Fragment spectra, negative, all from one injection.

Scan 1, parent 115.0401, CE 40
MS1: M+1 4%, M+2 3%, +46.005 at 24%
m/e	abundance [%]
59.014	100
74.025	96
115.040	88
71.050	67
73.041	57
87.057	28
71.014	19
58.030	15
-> Likely formula C5H8O3 ([M-H]-, ion C5H7O3-). Elutes at 114 s.

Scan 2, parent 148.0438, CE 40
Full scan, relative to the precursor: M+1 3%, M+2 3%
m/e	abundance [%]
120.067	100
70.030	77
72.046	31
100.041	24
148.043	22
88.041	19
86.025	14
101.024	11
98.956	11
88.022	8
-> The ion is C5H10NO2S-. Class: Carboxylic acids and derivatives. Elutes at 143 s.
Annotated peaks: 70.030 = C3H4NO-; 72.046 = C3H6NO-; 86.025 = C3H4NO2-; 88.041 = C3H6NO2-; 100.041 = C4H6NO2-; 148.043 = C5H10NO2S- precursor

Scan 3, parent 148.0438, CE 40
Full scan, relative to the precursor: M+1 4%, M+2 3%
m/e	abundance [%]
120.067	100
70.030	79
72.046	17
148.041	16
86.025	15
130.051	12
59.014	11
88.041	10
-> The ion is C5H10NO2S-. Elutes at 131 s.
Annotated peaks: 59.014 = C2H3O2-; 70.030 = C3H4NO-; 72.046 = C3H6NO-; 86.025 = C3H4NO2-; 88.041 = C3H6NO2-

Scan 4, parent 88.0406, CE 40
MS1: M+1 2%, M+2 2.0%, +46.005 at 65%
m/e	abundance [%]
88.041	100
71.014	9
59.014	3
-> Tentatively Alanine, CC(N)C(=O)O or a related isomer (C3H7NO2, [M-H]-). Elutes at 107 s.
Annotated peaks: 59.014 = C2H3O2-; 71.014 = C3H3O2-; 88.041 = C3H6NO2- precursor
Candidates for C3H7NO2 [M-H]-, with the chance of each: Alanine, CC(N)C(=O)O, p=41%; beta-Alanine, NCCC(=O)O, p=6%; something else, p=53%

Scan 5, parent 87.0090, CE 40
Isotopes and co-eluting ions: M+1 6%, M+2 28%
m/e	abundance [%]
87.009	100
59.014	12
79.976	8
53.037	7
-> Tentative composition C3H3O3-. Elutes at 97 s.

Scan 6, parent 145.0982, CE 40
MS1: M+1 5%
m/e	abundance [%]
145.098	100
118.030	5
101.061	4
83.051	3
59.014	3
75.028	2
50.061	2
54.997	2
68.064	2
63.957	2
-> The ion is C6H13N2O2-. A better scan would help confirm this. Elutes at 133 s.

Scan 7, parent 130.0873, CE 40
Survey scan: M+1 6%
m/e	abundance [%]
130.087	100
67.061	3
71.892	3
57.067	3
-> The ion is C6H12NO2-. Elutes at 127 s.

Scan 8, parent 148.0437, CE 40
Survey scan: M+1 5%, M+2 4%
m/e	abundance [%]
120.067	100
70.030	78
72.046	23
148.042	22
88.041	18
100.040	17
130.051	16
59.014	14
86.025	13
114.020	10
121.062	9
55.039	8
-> The ion is C5H10NO2S-. Class: Carboxylic acids and derivatives. Elutes at 119 s.
Annotated peaks: 59.014 = C2H3O2-; 70.030 = C3H4NO-; 72.046 = C3H6NO-; 86.025 = C3H4NO2-; 88.041 = C3H6NO2-; 100.040 = C4H6NO2-; 148.042 = C5H10NO2S- precursor

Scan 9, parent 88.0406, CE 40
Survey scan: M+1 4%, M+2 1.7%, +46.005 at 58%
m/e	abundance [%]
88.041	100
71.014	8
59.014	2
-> Tentatively Alanine, CC(N)C(=O)O or a related isomer (C3H7NO2, [M-H]-). Elutes at 143 s.
Annotated peaks: 59.014 = C2H3O2-; 71.014 = C3H3O2-; 88.041 = C3H6NO2- precursor
Candidates for C3H7NO2 [M-H]-, with the chance of each: Alanine, CC(N)C(=O)O, p=41%; beta-Alanine, NCCC(=O)O, p=6%; something else, p=53%

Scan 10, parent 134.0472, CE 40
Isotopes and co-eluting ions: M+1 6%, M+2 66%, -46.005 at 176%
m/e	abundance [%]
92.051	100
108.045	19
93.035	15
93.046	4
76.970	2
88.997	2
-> The ion is C5H4N5-. A better scan would help confirm this. Much of the strong signal is not assigned to this ion. Elutes at 102 s.

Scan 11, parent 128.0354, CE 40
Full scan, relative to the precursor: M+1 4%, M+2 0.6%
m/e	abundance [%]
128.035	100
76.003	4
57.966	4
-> Tentative composition C5H6NO3-. A better scan would help confirm this. Elutes at 164 s.
Annotated peaks: 76.003 = CH2NO3-; 128.035 = C5H6NO3- precursor

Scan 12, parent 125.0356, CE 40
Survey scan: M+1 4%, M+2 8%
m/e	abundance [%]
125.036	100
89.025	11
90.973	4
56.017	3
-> Tentative composition C5H5N2O2-. Elutes at 122 s.

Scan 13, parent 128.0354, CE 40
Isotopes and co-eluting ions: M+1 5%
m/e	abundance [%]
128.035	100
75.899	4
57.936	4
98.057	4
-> Tentative composition C5H6NO3-. Elutes at 141 s.

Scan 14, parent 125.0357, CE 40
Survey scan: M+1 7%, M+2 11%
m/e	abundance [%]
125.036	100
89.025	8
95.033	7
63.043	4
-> Tentative composition C5H5N2O2-. A better scan would help confirm this. Elutes at 158 s.

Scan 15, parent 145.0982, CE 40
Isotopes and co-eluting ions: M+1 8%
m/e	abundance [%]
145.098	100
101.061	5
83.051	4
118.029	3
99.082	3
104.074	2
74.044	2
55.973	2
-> Likely formula C6H14N2O2 ([M-H]-, ion C6H13N2O2-). Elutes at 156 s.

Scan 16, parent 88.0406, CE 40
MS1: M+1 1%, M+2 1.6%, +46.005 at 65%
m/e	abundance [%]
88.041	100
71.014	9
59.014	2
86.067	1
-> Likely formula C3H7NO2 ([M-H]-, ion C3H6NO2-). Elutes at 119 s.
Annotated peaks: 59.014 = C2H3O2-; 71.014 = C3H3O2-; 88.041 = C3H6NO2- precursor
Candidates for C3H7NO2 [M-H]-, with the chance of each: Alanine, CC(N)C(=O)O, p=7%; 3-amino-2-hydroxypropanal, NCC(O)C=O (in silico), p=3%; hydroxy acetone oxime, CC(CO)=NO, p=3%; something else, p=87%

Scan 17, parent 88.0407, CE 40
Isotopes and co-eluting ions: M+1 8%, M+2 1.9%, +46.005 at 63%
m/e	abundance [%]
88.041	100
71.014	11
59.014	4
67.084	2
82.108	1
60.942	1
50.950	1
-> [M-H]- of C3H7NO2; best candidate, uncertain: beta-Alanine, NCCC(=O)O. Elutes at 166 s.
Annotated peaks: 59.014 = C2H3O2-; 71.014 = C3H3O2-; 88.041 = C3H6NO2- precursor
Candidates for C3H7NO2 [M-H]-, with the chance of each: beta-Alanine, NCCC(=O)O, p=61%; something else, p=39%

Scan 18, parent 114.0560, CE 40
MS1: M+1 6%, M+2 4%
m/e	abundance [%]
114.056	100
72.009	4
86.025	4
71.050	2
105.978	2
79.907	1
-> Likely formula C5H9NO2 ([M-H]-, ion C5H8NO2-). Elutes at 148 s.
Annotated peaks: 71.050 = C4H7O-; 72.009 = C2H2NO2-; 86.025 = C3H4NO2-; 114.056 = C5H8NO2- precursor

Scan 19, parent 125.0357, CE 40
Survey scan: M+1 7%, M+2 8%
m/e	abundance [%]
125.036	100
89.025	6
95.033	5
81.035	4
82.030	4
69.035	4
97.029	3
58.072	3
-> The ion is C5H5N2O2-. A better scan would help confirm this. Elutes at 146 s.

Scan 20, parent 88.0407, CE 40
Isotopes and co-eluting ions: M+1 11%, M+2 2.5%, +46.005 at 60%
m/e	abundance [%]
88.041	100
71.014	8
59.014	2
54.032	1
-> Tentative composition C3H6NO2-. Elutes at 131 s.
Annotated peaks: 59.014 = C2H3O2-; 71.014 = C3H3O2-; 88.041 = C3H6NO2- precursor

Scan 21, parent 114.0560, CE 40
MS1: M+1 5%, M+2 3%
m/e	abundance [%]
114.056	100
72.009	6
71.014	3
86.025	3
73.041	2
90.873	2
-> Likely formula C5H9NO2 ([M-H]-, ion C5H8NO2-). Elutes at 112 s.
Annotated peaks: 71.014 = C3H3O2-; 72.009 = C2H2NO2-; 86.025 = C3H4NO2-; 114.056 = C5H8NO2- precursor

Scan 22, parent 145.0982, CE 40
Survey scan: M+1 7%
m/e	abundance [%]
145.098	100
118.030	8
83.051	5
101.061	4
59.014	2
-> Likely formula C6H14N2O2 ([M-H]-, ion C6H13N2O2-). Elutes at 109 s.
Annotated peaks: 59.014 = C2H3O2-; 83.051 = C5H7O-; 101.061 = C5H9O2-; 145.098 = C6H13N2O2- precursor

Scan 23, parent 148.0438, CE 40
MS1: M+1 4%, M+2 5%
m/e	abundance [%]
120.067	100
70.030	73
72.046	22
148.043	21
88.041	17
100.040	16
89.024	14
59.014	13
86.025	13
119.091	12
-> The ion is C5H10NO2S-. Elutes at 107 s.
Annotated peaks: 59.014 = C2H3O2-; 70.030 = C3H4NO-; 72.046 = C3H6NO-; 86.025 = C3H4NO2-; 88.041 = C3H6NO2-; 100.040 = C4H6NO2-; 148.043 = C5H10NO2S- precursor

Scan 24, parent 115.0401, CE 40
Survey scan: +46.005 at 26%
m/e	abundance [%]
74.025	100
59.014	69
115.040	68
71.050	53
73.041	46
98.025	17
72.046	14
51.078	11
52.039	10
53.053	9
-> Likely formula C5H8O3 ([M-H]-, ion C5H7O3-). Elutes at 126 s.

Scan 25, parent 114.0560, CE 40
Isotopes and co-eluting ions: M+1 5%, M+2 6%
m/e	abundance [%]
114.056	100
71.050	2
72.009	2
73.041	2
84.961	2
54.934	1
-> The ion is C5H8NO2-. Elutes at 159 s.

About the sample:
Sample origin: Mus musculus
Mass spectrometer: Thermo Q Exactive Orbitrap
Preparation in this study: T cells washed with saline, extracted in 80% methanol with three freeze-thaw cycles, overnight at -20 C; supernatant analysed by HILIC (XBridge Amide) LC-MS/MS on Q Exactive Orbitrap, polarity switching.
Material: T cells
Extract: 80% methanol
This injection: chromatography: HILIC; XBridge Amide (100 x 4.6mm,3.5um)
